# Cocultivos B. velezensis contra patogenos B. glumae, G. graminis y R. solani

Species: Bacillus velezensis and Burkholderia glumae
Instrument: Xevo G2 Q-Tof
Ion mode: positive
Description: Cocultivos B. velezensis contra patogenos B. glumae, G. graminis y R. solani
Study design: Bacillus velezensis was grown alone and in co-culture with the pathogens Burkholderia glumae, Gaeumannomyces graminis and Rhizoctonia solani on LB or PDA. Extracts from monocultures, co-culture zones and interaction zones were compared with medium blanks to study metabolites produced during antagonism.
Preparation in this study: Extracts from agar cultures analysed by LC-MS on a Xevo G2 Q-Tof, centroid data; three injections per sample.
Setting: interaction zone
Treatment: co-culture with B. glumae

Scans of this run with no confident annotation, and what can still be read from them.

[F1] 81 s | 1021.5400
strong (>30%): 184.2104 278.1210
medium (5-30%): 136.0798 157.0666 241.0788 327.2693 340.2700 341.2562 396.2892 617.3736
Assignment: No confident match or formula.

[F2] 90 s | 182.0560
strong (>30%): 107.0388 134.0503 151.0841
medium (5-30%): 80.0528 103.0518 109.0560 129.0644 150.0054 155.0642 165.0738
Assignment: Unassigned.

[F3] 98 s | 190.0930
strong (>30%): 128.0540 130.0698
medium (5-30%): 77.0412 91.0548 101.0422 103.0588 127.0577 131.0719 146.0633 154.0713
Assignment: Neutral losses: 2 H2O to 154.0713.

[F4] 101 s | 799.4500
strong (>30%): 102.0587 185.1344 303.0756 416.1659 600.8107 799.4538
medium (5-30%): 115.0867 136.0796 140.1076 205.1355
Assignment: By mass alone: 115.0867 C5H11N2O+.

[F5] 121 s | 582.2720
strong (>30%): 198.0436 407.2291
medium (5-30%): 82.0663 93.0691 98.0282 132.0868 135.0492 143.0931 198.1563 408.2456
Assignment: By mass alone: 143.0931 C5H11N4O+, 82.0663 C5H8N+.

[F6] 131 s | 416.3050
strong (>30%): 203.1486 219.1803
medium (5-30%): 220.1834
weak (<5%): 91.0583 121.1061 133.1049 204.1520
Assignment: Candidate ion formulas, none certain: C23H46NOS2+ (score 0.24, explains 85%).

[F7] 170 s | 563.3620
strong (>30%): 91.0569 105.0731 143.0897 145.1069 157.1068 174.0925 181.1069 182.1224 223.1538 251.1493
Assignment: Unknown.

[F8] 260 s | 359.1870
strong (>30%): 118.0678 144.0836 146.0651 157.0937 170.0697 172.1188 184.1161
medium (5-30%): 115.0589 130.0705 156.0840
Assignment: Not annotated.

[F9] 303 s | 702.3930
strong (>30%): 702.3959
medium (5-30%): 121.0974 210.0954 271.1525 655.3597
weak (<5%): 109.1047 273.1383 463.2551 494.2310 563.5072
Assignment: By mass alone: 121.0974 C4H13N2O2+.

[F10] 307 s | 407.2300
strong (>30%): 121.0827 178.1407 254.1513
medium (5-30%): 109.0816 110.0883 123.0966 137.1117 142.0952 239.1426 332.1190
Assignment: Unknown.

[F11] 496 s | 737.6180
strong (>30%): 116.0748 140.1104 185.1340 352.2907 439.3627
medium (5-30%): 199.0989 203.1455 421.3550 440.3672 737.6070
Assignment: Unassigned.

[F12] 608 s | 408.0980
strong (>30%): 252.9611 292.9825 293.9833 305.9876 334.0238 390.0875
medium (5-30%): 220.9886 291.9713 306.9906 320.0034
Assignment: Neutral losses: H2O to 390.0875.

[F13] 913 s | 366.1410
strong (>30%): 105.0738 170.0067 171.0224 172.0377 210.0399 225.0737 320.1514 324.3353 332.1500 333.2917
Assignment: Unknown.
